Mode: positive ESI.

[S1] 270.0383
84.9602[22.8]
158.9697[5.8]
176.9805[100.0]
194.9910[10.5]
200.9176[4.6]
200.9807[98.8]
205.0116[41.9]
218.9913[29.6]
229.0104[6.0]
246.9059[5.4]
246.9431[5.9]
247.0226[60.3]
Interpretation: Likely metal adduct ion. (p = 0.69). Observed at 90 s.

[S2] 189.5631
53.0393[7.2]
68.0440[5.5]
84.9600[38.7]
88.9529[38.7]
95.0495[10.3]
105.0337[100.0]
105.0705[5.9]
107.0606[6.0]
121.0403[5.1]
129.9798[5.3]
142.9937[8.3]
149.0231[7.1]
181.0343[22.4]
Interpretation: Not annotated. Observed at 356 s.

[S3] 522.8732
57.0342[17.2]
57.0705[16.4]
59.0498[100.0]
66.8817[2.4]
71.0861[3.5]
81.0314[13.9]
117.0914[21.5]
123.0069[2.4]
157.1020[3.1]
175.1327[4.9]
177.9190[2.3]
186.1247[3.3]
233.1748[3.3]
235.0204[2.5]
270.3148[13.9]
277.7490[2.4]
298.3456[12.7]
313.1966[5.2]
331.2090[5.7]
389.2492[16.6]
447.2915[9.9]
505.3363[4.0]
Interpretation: Low-mass fragments fit 59.0498 C3H7O+, 57.0705 C4H9+, 57.0342 C3H5O+. Observed at 448 s.

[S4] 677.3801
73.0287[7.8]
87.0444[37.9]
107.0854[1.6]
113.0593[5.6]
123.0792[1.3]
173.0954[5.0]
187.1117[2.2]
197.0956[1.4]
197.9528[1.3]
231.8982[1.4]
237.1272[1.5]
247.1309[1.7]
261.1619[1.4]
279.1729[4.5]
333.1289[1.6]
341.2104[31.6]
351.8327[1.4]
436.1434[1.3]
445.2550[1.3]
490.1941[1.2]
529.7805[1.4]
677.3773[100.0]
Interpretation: Low-mass fragments fit 87.0444 C4H7O2+, 73.0287 C3H5O2+. Observed at 537 s.

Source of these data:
Acquired on: Q Exactive Plus
Preparation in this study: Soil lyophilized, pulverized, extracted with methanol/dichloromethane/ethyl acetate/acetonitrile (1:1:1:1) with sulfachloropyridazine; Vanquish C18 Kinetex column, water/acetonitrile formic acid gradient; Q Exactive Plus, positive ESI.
Sample metadata: extract: methanol/dichloromethane/ethyl acetate/acetonitrile 1:1:1:1; method: C18 reverse phase, positive mode, Q Exactive Plus; material: backyard soil; state: OK; setting: city: Binger
Title: Universtiy of Oklahoma USA soils 2019
MassIVE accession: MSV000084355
